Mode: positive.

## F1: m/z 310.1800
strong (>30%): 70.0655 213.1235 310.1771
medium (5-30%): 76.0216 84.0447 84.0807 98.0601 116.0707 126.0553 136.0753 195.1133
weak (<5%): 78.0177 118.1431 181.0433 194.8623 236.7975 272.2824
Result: Low-mass fragments fit 126.0553 C6H8NO2+, 116.0707 C5H10NO2+, 98.0601 C5H8NO+, 84.0807 C5H10N+, 84.0447 C4H6NO+, 70.0655 C4H8N+. Often a marker: 70.0655 (proline immonium); isomers are possible. No confident formula. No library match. tR 25 s.

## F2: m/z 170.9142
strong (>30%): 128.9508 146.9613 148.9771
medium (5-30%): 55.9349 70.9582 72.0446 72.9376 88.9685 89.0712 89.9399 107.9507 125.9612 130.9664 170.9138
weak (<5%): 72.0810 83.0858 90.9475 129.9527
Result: Likely inorganic or metal-containing ion. Confidence 0.80. tR 27 s.

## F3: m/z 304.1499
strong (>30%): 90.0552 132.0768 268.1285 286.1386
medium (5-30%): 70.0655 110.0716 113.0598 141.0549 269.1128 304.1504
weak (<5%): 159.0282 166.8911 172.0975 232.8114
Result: C12H22N3O6+; most likely C12H21N3O6 as [M+H]+. No structure assigned. This scan alone may not settle the call. Confidence 0.89. tR 30 s.
Peak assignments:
- 70.0655 C4H8N+
- 90.0552 C3H8NO2+
- 110.0716 C5H8N3+
- 113.0598 C6H9O2+
- 132.0768 C4H10N3O2+
- 141.0549 C7H9O3+
- 159.0282 C6H7O5+
- 172.0975 C8H14NO3+
- 268.1285 C12H18N3O4+ (2 H2O lost)
- 269.1128 C12H17N2O5+ (H2O + NH3 lost)
- 304.1504 C12H22N3O6+ precursor

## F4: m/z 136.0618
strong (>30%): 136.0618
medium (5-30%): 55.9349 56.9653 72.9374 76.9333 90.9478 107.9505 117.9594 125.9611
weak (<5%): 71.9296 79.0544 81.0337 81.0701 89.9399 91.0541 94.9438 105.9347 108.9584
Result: Likely inorganic or metal-containing ion. Confidence 0.80. tR 54 s.

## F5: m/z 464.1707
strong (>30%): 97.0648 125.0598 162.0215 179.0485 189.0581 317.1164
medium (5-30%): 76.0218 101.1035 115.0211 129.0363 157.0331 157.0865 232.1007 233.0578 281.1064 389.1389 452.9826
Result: Ion formula probably C18H30N3O9S+. Confidence 0.59. tR 129 s.
Peak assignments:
- 76.0218 C2H6NS+
- 97.0648 C6H9O+
- 115.0211 C5H7OS+
- 125.0598 C7H9O2+
- 129.0363 C6H9OS+
- 157.0865 C8H13O3+
- 162.0215 C5H8NO3S+
- 189.0581 C8H13O3S+
- 232.1007 C10H18NO3S+
- 281.1064 C11H21O6S+
- 317.1164 C13H21N2O5S+
- 389.1389 C16H25N2O7S+ (C2H5NO2 lost)

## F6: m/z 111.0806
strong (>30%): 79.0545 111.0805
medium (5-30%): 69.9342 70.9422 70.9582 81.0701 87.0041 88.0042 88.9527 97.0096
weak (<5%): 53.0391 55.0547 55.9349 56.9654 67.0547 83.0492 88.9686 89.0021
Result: The ion is C7H11O+. tR 181 s.

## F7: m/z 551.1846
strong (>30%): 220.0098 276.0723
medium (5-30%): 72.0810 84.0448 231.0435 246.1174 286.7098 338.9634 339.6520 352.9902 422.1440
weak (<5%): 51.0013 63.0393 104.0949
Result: Low-mass fragments fit 84.0448 C4H6NO+, 72.0810 C4H10N+. No confident formula. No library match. tR 186 s.

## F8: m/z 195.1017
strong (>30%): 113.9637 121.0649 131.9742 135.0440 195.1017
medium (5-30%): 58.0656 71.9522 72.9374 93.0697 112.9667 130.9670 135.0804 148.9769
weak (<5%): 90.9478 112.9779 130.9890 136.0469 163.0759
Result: Ion formula probably C11H15O3+. tR 201 s.

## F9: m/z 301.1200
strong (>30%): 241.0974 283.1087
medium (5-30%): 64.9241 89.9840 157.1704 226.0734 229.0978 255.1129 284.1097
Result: C16H17N2O4+; most likely C16H16N2O4 as [M+H]+. No structure assigned. Confidence 0.89. tR 213 s.
Structure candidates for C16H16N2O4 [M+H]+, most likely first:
- 16% C=CC1=C(C)C(=CC2=NC(=O)C(CCC(=O)O)=C2C)NC1=O
- 84% something else
Peak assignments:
- 226.0734 C13H10N2O2+•
- 229.0978 C13H13N2O2+ (C3H4O2 lost)
- 241.0974 C14H13N2O2+ (C2H4O2 lost)
- 255.1129 C15H15N2O2+ (CH2O2 lost)
- 283.1087 C16H15N2O3+ (H2O lost)

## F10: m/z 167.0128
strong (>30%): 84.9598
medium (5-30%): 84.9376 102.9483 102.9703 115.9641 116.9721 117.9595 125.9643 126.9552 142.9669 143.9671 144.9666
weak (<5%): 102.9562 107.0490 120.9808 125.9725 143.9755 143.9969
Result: Likely inorganic or metal-containing ion. Confidence 0.80. tR 255 s.

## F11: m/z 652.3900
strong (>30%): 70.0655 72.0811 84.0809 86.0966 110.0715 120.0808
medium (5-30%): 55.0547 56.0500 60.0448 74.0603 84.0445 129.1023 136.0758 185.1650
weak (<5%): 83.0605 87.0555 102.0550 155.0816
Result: Low-mass fragments fit 136.0758 C8H10NO+, 129.1023 C6H13N2O+, 120.0808 C8H10N+, 110.0715 C5H8N3+, 86.0966 C5H12N+, 84.0809 C5H10N+, 84.0445 C4H6NO+, 74.0603 C3H8NO+, 72.0811 C4H10N+, 70.0655 C4H8N+, 60.0448 C2H6NO+, 56.0500 C3H6N+, 55.0547 C4H7+. Often a marker: 120.0808 (phenylalanine immonium), 110.0715 (histidine immonium), 86.0966 (leucine or isoleucine immonium); isomers are possible. No confident formula. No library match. tR 265 s.

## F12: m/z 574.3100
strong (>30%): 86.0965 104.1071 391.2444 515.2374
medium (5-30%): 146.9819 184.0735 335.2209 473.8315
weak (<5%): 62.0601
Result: A weak lead: LPC 18:2;O2, C26H50NO9P, [M+Na]+. Confidence 0.79. tR 266 s.
Peak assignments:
- 62.0601 C2H8NO+
- 86.0965 C5H12N+
- 104.1071 C5H14NO+
- 146.9819 C2H5NaO4P+
- 335.2209 C20H31O4+
- 391.2444 C21H36NaO5+
- 515.2374 C23H41NaO9P+ (C3H9N lost)

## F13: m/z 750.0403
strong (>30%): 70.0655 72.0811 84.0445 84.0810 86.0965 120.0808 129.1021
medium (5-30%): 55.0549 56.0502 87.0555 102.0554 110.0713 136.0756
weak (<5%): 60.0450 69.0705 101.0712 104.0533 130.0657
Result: Low-mass fragments fit 136.0756 C8H10NO+, 129.1021 C6H13N2O+, 120.0808 C8H10N+, 110.0713 C5H8N3+, 102.0554 C4H8NO2+, 87.0555 C3H7N2O+, 86.0965 C5H12N+, 84.0810 C5H10N+, 84.0445 C4H6NO+, 72.0811 C4H10N+, 70.0655 C4H8N+. Often a marker: 136.0756 (tyrosine immonium), 120.0808 (phenylalanine immonium), 110.0713 (histidine immonium); isomers are possible. No confident formula. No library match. tR 276 s.

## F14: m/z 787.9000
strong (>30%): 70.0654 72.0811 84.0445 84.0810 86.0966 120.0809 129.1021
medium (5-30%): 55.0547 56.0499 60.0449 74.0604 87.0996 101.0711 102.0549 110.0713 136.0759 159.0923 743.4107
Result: Low-mass fragments fit 159.0923 C10H11N2+, 136.0759 C8H10NO+, 129.1021 C6H13N2O+, 120.0809 C8H10N+, 110.0713 C5H8N3+, 102.0549 C4H8NO2+, 101.0711 C4H9N2O+, 86.0966 C5H12N+, 84.0810 C5H10N+, 84.0445 C4H6NO+, 74.0604 C3H8NO+, 72.0811 C4H10N+, 70.0654 C4H8N+, 60.0449 C2H6NO+, 56.0499 C3H6N+, 55.0547 C4H7+. Often a marker: 136.0759 (tyrosine immonium), 120.0809 (phenylalanine immonium), 110.0713 (histidine immonium); isomers are possible. No confident formula. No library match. tR 276 s.

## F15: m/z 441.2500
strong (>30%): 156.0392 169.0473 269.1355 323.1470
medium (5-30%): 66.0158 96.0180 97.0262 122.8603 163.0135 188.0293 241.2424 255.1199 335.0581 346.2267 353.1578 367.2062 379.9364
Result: Ion formula probably C24H33N4O4+. This scan alone may not settle the call. tR 277 s.

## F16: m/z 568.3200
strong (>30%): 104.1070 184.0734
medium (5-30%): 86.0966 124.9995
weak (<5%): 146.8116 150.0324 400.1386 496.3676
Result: Low-mass fragments fit 104.1070 C5H14NO+, 86.0966 C5H12N+. Often a marker: 104.1070 (choline); isomers are possible. No confident formula. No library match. tR 280 s.

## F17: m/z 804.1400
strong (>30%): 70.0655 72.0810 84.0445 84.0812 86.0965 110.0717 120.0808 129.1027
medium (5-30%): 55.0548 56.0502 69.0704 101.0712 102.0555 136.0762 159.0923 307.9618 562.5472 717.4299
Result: Low-mass fragments fit 159.0923 C10H11N2+, 136.0762 C8H10NO+, 129.1027 C6H13N2O+, 120.0808 C8H10N+, 110.0717 C5H8N3+, 102.0555 C4H8NO2+, 101.0712 C4H9N2O+, 86.0965 C5H12N+, 84.0812 C5H10N+, 84.0445 C4H6NO+, 72.0810 C4H10N+, 70.0655 C4H8N+, 69.0704 C5H9+, 55.0548 C4H7+. Often a marker: 136.0762 (tyrosine immonium), 120.0808 (phenylalanine immonium), 110.0717 (histidine immonium); isomers are possible. No confident formula. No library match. tR 294 s.

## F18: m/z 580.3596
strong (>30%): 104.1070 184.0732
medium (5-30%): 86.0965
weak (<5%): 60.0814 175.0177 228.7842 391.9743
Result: C28H55NO9P+; most likely C28H54NO9P as [M+H]+. No structure assigned. Confidence 0.89. tR 296 s.
Peak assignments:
- 60.0814 C3H10N+
- 86.0965 C5H12N+
- 104.1070 C5H14NO+
- 184.0732 C5H15NO4P+

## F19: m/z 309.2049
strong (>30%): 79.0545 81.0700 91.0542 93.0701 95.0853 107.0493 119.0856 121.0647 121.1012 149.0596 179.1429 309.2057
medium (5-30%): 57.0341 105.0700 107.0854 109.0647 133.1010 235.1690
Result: Ion formula probably C18H29O4+. This scan alone may not settle the call. Confidence 0.74. tR 301 s.
Peak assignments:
- 57.0341 C3H5O+
- 79.0545 C6H7+
- 81.0700 C6H9+
- 91.0542 C7H7+
- 93.0701 C7H9+
- 95.0853 C7H11+
- 105.0700 C8H9+
- 107.0493 C7H7O+
- 107.0854 C8H11+
- 109.0647 C7H9O+
- 119.0856 C9H11+
- 121.0647 C8H9O+
- 121.1012 C9H13+
- 133.1010 C10H13+
- 149.0596 C9H9O2+
- 179.1429 C12H19O+
- 235.1690 C15H23O2+ (C3H6O2 lost)
- 309.2057 C18H29O4+ precursor

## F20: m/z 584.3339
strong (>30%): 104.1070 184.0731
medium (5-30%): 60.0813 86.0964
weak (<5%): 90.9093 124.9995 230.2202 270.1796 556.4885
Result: A weak lead: LPC 22:6;O, C30H50NO8P, [M+H]+. Confidence 0.58. tR 313 s.
Peak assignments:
- 60.0813 C3H10N+
- 86.0964 C5H12N+
- 104.1070 C5H14NO+
- 124.9995 C2H6O4P+
- 184.0731 C5H15NO4P+

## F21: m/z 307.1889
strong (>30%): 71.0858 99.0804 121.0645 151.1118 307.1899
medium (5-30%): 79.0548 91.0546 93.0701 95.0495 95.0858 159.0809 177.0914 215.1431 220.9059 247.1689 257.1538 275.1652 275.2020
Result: Mass differences fit C2H4O2 to 247.1689. Low-mass fragments fit 151.1118 C10H15O+, 121.0645 C8H9O+, 99.0804 C6H11O+, 95.0858 C7H11+, 95.0495 C6H7O+, 93.0701 C7H9+, 91.0546 C7H7+, 79.0548 C6H7+, 71.0858 C5H11+. No confident formula. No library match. tR 331 s.

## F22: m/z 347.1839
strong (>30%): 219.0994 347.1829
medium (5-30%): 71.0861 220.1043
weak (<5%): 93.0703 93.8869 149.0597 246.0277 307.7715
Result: Ion formula probably C18H28NaO5+. This scan alone may not settle the call. Confidence 0.68. tR 331 s.
Peak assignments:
- 71.0861 C5H11+
- 93.0703 C7H9+
- 149.0597 C9H9O2+
- 219.0994 C11H16NaO3+
- 347.1829 C18H28NaO5+ precursor

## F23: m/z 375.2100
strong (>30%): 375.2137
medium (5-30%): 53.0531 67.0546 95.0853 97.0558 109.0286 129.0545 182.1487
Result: Low-mass fragments fit 129.0545 C6H9O3+, 109.0286 C6H5O2+, 95.0853 C7H11+, 67.0546 C5H7+. No confident formula. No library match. tR 342 s.

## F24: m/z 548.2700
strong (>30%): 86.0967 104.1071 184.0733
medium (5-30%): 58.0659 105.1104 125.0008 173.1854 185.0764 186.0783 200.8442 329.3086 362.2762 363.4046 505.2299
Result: Low-mass fragments fit 104.1071 C5H14NO+, 86.0967 C5H12N+. Often a marker: 104.1071 (choline); isomers are possible. No confident formula. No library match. tR 361 s.

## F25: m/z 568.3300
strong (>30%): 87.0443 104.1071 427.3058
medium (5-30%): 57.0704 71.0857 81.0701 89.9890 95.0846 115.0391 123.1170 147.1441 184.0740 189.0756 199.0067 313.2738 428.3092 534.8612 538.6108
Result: Low-mass fragments fit 123.1170 C9H15+, 115.0391 C5H7O3+, 104.1071 C5H14NO+, 87.0443 C4H7O2+, 81.0701 C6H9+, 71.0857 C5H11+, 57.0704 C4H9+. Often a marker: 104.1071 (choline); isomers are possible. No confident formula. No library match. tR 383 s.

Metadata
Source: Mus musculus
MS platform: Q Exactive
Method: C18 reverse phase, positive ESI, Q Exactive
Sex: female
Material: uterus
Extract: methanol-water (1:1)
Title: ABX 3D Mouse Plates 17-21
